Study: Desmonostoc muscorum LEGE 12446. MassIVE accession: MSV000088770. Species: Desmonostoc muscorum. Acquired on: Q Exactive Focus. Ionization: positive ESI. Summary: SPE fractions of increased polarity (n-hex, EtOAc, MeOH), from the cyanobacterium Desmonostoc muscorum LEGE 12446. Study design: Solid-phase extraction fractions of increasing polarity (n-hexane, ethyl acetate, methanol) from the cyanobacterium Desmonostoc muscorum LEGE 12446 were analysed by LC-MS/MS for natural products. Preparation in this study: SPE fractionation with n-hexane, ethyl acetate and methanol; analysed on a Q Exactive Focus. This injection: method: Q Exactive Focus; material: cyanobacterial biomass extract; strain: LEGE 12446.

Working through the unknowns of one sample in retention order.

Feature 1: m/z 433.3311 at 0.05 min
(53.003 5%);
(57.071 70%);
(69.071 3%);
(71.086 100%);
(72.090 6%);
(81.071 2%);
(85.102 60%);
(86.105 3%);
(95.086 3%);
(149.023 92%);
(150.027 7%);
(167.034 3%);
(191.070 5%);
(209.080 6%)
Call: Likely formula C27H44O4 ([M+H]+, ion C27H45O4+).
Annotated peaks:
- m/z 149.023 C8H5O3+
- m/z 85.102 C6H13+
- m/z 71.086 C5H11+
- m/z 57.071 C4H9+
- m/z 53.003 C3HO+
Possible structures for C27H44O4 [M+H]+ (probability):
- CC(C)CCCCCCCOC(=O)c1ccccc1C(=O)OCCCCCCC(C)C: 0.14
- 2-O-decyl 1-O-nonyl benzene-1,2-dicarboxylate, CCCCCCCCCCOC(=O)c1ccccc1C(=O)OCCCCCCCCC: 0.09
- not listed: 0.77

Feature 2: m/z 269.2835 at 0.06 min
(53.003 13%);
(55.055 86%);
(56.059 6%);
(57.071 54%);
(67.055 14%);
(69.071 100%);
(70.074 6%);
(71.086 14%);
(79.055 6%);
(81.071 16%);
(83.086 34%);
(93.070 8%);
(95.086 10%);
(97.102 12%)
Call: Likely formula C18H36O ([M+H]+, ion C18H37O+).
Annotated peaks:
- m/z 97.102 C7H13+
- m/z 95.086 C7H11+
- m/z 83.086 C6H11+
- m/z 81.071 C6H9+
- m/z 71.086 C5H11+
- m/z 69.071 C5H9+
- m/z 67.055 C5H7+
- m/z 57.071 C4H9+
- m/z 55.055 C4H7+

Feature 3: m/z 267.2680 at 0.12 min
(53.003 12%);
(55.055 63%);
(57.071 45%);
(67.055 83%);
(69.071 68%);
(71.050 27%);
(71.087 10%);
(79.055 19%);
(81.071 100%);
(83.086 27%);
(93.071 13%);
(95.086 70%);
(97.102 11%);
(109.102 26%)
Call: Tentatively the lipid FOH 18:2 (C18H34O, [M+H]+).
Annotated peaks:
- m/z 109.102 C8H13+
- m/z 97.102 C7H13+
- m/z 95.086 C7H11+
- m/z 93.071 C7H9+
- m/z 83.086 C6H11+
- m/z 81.071 C6H9+
- m/z 79.055 C6H7+
- m/z 71.087 C5H11+
- m/z 71.050 C4H7O+
- m/z 69.071 C5H9+
- m/z 67.055 C5H7+
- m/z 57.071 C4H9+
- m/z 55.055 C4H7+

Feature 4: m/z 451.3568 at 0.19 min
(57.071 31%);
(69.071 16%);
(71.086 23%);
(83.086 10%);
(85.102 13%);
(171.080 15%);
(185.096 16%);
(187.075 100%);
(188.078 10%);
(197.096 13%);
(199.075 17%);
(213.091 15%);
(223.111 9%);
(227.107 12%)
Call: Low-mass fragments fit 85.102 C6H13+, 83.086 C6H11+, 71.086 C5H11+, 69.071 C5H9+. Formula: undetermined. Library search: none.

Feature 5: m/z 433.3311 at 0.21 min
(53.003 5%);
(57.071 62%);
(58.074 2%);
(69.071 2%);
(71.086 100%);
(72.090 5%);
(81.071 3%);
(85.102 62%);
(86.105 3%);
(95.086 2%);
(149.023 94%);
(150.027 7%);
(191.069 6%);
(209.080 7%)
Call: Likely formula C27H44O4 ([M+H]+, ion C27H45O4+). Class: Benzene and substituted derivatives.
Annotated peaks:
- m/z 149.023 C8H5O3+
- m/z 85.102 C6H13+
- m/z 71.086 C5H11+
- m/z 57.071 C4H9+
- m/z 53.003 C3HO+
Possible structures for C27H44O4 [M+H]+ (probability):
- CC(C)CCCCCCCOC(=O)c1ccccc1C(=O)OCCCCCCC(C)C: 0.14
- 2-O-decyl 1-O-nonyl benzene-1,2-dicarboxylate, CCCCCCCCCCOC(=O)c1ccccc1C(=O)OCCCCCCCCC: 0.09
- not listed: 0.77

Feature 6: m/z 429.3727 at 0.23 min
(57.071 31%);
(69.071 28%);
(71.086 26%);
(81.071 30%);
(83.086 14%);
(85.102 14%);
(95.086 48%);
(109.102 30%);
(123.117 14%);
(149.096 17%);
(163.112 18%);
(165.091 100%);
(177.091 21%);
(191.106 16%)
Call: Ion formula probably C29H49O2+.
Annotated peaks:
- m/z 165.091 C10H13O2+
- m/z 149.096 C10H13O+
- m/z 123.117 C9H15+
- m/z 109.102 C8H13+
- m/z 95.086 C7H11+
- m/z 85.102 C6H13+
- m/z 83.086 C6H11+
- m/z 81.071 C6H9+
- m/z 71.086 C5H11+
- m/z 69.071 C5H9+
- m/z 57.071 C4H9+
Possible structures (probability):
- Cc1c(C)c2c(c(C)c1O)C=CC(C)(CCCC(C)CCCC(C)CCCC(C)C)O2 as [M+H]+: 0.20
- Tocopherylquinone, CC1=C(C)C(=O)C(CCC(C)(O)CCCC(C)CCCC(C)CCCC(C)C)=C(C)C1=O as [M+H-H2O]+: 0.06
- Cc1c(C)c2c(c(C)c1O)CCC(C)(CCCC(C)CCCC(C)CCCC(C)(C)O)O2 as [M+H-H2O]+: 0.04
- not listed: 0.70

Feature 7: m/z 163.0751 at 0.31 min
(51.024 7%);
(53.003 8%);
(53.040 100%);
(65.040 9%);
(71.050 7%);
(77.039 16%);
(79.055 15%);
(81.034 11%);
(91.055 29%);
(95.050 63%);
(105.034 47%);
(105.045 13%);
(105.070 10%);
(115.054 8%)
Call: Likely formula C10H10O2 ([M+H]+, ion C10H11O2+).
Annotated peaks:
- m/z 115.054 C9H7+ (CH4O2 lost)
- m/z 105.070 C8H9+ (C2H2O2 lost)
- m/z 105.034 C7H5O+ (C3H6O lost)
- m/z 95.050 C6H7O+ (C4H4O lost)
- m/z 91.055 C7H7+ (C3H4O2 lost)
- m/z 81.034 C5H5O+ (C5H6O lost)
- m/z 79.055 C6H7+ (C4H4O2 lost)
- m/z 77.039 C6H5+ (C4H6O2 lost)
- m/z 71.050 C4H7O+ (C6H4O lost)
- m/z 65.040 C5H5+ (C5H6O2 lost)
- m/z 53.040 C4H5+
- m/z 53.003 C3HO+
- m/z 51.024 C4H3+
Possible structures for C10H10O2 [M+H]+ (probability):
- Allyl benzoate, C=CCOC(=O)c1ccccc1: 0.08
- 2-(oxiran-2-yl)-1-phenylethanone, O=C(CC1CO1)c1ccccc1: 0.06
- not listed: 0.86

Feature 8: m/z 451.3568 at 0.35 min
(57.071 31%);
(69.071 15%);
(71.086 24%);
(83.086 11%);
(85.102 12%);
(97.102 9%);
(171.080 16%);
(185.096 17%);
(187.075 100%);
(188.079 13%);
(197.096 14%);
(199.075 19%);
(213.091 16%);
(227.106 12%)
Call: Low-mass fragments fit 97.102 C7H13+, 85.102 C6H13+, 83.086 C6H11+, 71.086 C5H11+, 69.071 C5H9+. Formula: undetermined. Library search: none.

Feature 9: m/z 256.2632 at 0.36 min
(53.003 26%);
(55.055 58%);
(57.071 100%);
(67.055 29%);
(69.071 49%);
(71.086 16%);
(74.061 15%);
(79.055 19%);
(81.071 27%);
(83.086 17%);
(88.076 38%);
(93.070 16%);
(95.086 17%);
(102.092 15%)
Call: Likely formula C16H33NO ([M+H]+, ion C16H34NO+).
Annotated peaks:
- m/z 102.092 C5H12NO+
- m/z 95.086 C7H11+
- m/z 93.070 C7H9+
- m/z 88.076 C4H10NO+
- m/z 83.086 C6H11+
- m/z 81.071 C6H9+
- m/z 79.055 C6H7+
- m/z 74.061 C3H8NO+
- m/z 71.086 C5H11+
- m/z 69.071 C5H9+
- m/z 67.055 C5H7+
- m/z 57.071 C4H9+
- m/z 55.055 C4H7+
Possible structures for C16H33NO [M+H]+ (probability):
- Palmitamide, CCCCCCCCCCCCCCCC(N)=O: 0.22
- not listed: 0.78

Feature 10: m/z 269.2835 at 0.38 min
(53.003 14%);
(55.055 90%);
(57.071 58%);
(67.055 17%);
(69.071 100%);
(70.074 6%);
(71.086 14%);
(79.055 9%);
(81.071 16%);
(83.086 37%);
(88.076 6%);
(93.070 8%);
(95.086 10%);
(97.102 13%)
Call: Likely formula C18H36O ([M+H]+, ion C18H37O+).
Annotated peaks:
- m/z 97.102 C7H13+
- m/z 95.086 C7H11+
- m/z 83.086 C6H11+
- m/z 81.071 C6H9+
- m/z 71.086 C5H11+
- m/z 69.071 C5H9+
- m/z 67.055 C5H7+
- m/z 57.071 C4H9+
- m/z 55.055 C4H7+

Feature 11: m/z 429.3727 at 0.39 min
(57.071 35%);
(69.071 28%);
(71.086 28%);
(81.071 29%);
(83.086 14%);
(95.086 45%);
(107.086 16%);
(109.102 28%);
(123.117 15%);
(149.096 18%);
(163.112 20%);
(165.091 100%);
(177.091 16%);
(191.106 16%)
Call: Ion formula probably C29H49O2+. Class: Prenol lipids.
Annotated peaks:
- m/z 165.091 C10H13O2+
- m/z 149.096 C10H13O+
- m/z 123.117 C9H15+
- m/z 109.102 C8H13+
- m/z 107.086 C8H11+
- m/z 95.086 C7H11+
- m/z 83.086 C6H11+
- m/z 81.071 C6H9+
- m/z 71.086 C5H11+
- m/z 69.071 C5H9+
- m/z 57.071 C4H9+
Possible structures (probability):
- Cc1c(C)c2c(c(C)c1O)C=CC(C)(CCCC(C)CCCC(C)CCCC(C)C)O2 as [M+H]+: 0.20
- Tocopherylquinone, CC1=C(C)C(=O)C(CCC(C)(O)CCCC(C)CCCC(C)CCCC(C)C)=C(C)C1=O as [M+H-H2O]+: 0.06
- Cc1c(C)c2c(c(C)c1O)CCC(C)(CCCC(C)CCCC(C)CCCC(C)(C)O)O2 as [M+H-H2O]+: 0.04
- not listed: 0.70

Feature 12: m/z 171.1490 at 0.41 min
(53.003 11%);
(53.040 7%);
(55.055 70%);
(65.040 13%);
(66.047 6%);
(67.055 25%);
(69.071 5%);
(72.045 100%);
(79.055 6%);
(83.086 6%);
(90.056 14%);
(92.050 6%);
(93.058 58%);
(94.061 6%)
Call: Ion formula probably C9H19N2O+.
Annotated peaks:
- m/z 93.058 C6H7N+•
- m/z 92.050 C6H6N+ (C3H13NO lost)
- m/z 83.086 C6H11+ (C3H8N2O lost)
- m/z 79.055 C6H7+ (C3H12N2O lost)
- m/z 72.045 C3H6NO+ (C6H13N lost)
- m/z 69.071 C5H9+
- m/z 67.055 C5H7+
- m/z 65.040 C5H5+
- m/z 55.055 C4H7+
- m/z 53.040 C4H5+
- m/z 53.003 C3HO+
Possible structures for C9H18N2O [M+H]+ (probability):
- 3-Cyclohexyl-1,1-dimethylurea, CN(C)C(=O)NC1CCCCC1: 0.32
- not listed: 0.68

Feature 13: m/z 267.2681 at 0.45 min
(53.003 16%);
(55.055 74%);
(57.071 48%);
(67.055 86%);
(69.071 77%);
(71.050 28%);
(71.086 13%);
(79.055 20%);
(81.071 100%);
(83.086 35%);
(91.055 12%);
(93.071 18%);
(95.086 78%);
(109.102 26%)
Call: Tentatively the lipid FOH 18:2 (C18H34O, [M+H]+).
Annotated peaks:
- m/z 109.102 C8H13+
- m/z 95.086 C7H11+
- m/z 93.071 C7H9+
- m/z 83.086 C6H11+
- m/z 81.071 C6H9+
- m/z 79.055 C6H7+
- m/z 71.086 C5H11+
- m/z 71.050 C4H7O+
- m/z 69.071 C5H9+
- m/z 67.055 C5H7+
- m/z 57.071 C4H9+
- m/z 55.055 C4H7+

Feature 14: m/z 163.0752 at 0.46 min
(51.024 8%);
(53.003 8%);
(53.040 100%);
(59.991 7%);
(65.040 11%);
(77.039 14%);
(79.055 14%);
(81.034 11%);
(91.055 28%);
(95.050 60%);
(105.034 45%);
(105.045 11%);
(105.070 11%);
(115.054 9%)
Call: Likely formula C10H10O2 ([M+H]+, ion C10H11O2+).
Annotated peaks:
- m/z 115.054 C9H7+ (CH4O2 lost)
- m/z 105.070 C8H9+ (C2H2O2 lost)
- m/z 105.034 C7H5O+ (C3H6O lost)
- m/z 95.050 C6H7O+ (C4H4O lost)
- m/z 91.055 C7H7+ (C3H4O2 lost)
- m/z 81.034 C5H5O+ (C5H6O lost)
- m/z 79.055 C6H7+ (C4H4O2 lost)
- m/z 77.039 C6H5+ (C4H6O2 lost)
- m/z 65.040 C5H5+ (C5H6O2 lost)
- m/z 53.040 C4H5+
- m/z 53.003 C3HO+
- m/z 51.024 C4H3+
Possible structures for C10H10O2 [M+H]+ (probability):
- Allyl benzoate, C=CCOC(=O)c1ccccc1: 0.08
- 2-(oxiran-2-yl)-1-phenylethanone, O=C(CC1CO1)c1ccccc1: 0.06
- not listed: 0.86

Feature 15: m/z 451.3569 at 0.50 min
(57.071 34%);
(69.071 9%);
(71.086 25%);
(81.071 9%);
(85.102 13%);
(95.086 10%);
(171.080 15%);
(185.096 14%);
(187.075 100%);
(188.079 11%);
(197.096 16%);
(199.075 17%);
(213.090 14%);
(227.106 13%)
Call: Low-mass fragments fit 95.086 C7H11+, 85.102 C6H13+, 81.071 C6H9+, 71.086 C5H11+, 69.071 C5H9+. Formula: undetermined. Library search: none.

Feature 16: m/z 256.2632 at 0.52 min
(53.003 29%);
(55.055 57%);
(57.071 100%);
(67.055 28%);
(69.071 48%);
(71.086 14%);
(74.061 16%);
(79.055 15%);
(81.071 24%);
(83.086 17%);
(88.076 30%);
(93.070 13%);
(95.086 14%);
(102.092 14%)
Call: Likely formula C16H33NO ([M+H]+, ion C16H34NO+).
Annotated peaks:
- m/z 102.092 C5H12NO+
- m/z 95.086 C7H11+
- m/z 93.070 C7H9+
- m/z 88.076 C4H10NO+
- m/z 83.086 C6H11+
- m/z 81.071 C6H9+
- m/z 79.055 C6H7+
- m/z 74.061 C3H8NO+
- m/z 71.086 C5H11+
- m/z 69.071 C5H9+
- m/z 67.055 C5H7+
- m/z 57.071 C4H9+
- m/z 55.055 C4H7+
Possible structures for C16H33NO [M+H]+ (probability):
- Palmitamide, CCCCCCCCCCCCCCCC(N)=O: 0.22
- not listed: 0.78

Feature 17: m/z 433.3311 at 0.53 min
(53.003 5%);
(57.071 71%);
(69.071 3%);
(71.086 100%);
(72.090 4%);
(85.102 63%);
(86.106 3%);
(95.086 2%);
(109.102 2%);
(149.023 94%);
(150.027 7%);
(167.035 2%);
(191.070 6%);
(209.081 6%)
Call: Likely formula C27H44O4 ([M+H]+, ion C27H45O4+).
Annotated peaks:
- m/z 209.081 C11H13O4+
- m/z 149.023 C8H5O3+
- m/z 85.102 C6H13+
- m/z 71.086 C5H11+
- m/z 57.071 C4H9+
- m/z 53.003 C3HO+
Possible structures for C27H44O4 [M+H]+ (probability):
- CC(C)CCCCCCCOC(=O)c1ccccc1C(=O)OCCCCCCC(C)C: 0.14
- 2-O-decyl 1-O-nonyl benzene-1,2-dicarboxylate, CCCCCCCCCCOC(=O)c1ccccc1C(=O)OCCCCCCCCC: 0.09
- not listed: 0.77

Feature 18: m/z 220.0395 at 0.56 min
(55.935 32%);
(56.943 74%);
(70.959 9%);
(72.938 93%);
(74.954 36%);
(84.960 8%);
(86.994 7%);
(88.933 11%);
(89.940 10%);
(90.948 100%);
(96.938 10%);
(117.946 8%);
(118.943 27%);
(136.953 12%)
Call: Likely inorganic or metal-containing ion.

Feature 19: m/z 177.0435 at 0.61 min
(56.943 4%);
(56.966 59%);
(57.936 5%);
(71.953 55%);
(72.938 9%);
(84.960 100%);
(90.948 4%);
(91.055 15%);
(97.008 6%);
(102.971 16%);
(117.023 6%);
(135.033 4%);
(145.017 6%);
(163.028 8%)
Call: Probably not a sample metabolite as such: calcium adduct ion, CaC6H12NONa+.

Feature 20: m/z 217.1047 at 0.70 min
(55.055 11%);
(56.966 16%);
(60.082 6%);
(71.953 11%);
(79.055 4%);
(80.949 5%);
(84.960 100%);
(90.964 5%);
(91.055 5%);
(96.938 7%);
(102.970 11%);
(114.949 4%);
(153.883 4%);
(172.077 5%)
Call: Ion formula probably C8H18NaO5+. This spectrum alone may not be enough to confirm it. Much of the strong signal is not assigned to this ion.

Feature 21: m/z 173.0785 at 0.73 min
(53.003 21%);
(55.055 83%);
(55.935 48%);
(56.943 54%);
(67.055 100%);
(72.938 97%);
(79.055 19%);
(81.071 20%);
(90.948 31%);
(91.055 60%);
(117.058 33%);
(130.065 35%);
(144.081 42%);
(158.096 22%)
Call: Ion formula probably C6H14NaO4+. Much of the strong signal is not assigned to this ion.

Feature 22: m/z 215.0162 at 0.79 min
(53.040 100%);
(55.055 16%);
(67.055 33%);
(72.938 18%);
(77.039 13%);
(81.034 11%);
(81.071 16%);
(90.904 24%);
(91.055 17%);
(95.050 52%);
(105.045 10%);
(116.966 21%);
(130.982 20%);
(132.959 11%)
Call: Low-mass fragments fit 77.039 C6H5+. Formula: undetermined. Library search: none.

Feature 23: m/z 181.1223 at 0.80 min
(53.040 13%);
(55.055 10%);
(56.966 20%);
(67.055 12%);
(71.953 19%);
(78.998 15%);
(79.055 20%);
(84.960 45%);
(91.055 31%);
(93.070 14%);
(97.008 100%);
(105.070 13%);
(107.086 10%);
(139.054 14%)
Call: Ion formula probably C11H17O2+. This spectrum alone may not be enough to confirm it. Much of the strong signal is not assigned to this ion.

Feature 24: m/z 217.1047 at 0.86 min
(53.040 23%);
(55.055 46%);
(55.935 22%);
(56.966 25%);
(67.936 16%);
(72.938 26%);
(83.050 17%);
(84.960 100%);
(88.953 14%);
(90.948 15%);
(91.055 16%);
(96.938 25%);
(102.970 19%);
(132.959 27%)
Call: Low-mass fragments fit 91.055 C7H7+. Formula: undetermined. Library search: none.

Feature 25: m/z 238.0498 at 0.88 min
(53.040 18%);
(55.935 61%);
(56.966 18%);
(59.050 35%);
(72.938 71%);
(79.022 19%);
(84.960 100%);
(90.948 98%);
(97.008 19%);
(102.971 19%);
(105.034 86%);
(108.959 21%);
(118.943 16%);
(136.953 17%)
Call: Likely inorganic or metal-containing ion.

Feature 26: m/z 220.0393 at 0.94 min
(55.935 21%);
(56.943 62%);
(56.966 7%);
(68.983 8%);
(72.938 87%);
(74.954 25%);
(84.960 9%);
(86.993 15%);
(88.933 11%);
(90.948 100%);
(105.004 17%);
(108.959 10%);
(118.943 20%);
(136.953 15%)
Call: Likely inorganic or metal-containing ion.

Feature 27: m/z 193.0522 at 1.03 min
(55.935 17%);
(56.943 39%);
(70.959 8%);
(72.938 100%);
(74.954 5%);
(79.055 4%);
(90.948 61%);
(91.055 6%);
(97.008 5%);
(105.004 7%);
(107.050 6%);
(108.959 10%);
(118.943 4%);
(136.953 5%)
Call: Probably not a sample metabolite as such: iron adduct ion, FeC6H17O3+.

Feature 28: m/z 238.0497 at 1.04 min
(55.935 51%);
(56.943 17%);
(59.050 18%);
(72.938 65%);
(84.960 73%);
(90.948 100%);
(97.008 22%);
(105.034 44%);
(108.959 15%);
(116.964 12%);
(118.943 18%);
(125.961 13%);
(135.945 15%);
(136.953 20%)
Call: Likely inorganic or metal-containing ion.

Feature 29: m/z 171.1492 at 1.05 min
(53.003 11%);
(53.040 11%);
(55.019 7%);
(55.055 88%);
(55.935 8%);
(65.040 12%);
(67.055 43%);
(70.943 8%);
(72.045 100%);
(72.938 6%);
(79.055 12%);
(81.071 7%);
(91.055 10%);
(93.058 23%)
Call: Likely formula C9H18N2O ([M+H]+, ion C9H19N2O+).
Annotated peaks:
- m/z 93.058 C6H7N+•
- m/z 91.055 C7H7+ (C2H12N2O lost)
- m/z 81.071 C6H9+ (C3H10N2O lost)
- m/z 79.055 C6H7+ (C3H12N2O lost)
- m/z 72.045 C3H6NO+ (C6H13N lost)
- m/z 67.055 C5H7+
- m/z 65.040 C5H5+
- m/z 55.055 C4H7+
- m/z 55.019 C3H3O+
- m/z 53.040 C4H5+
- m/z 53.003 C3HO+
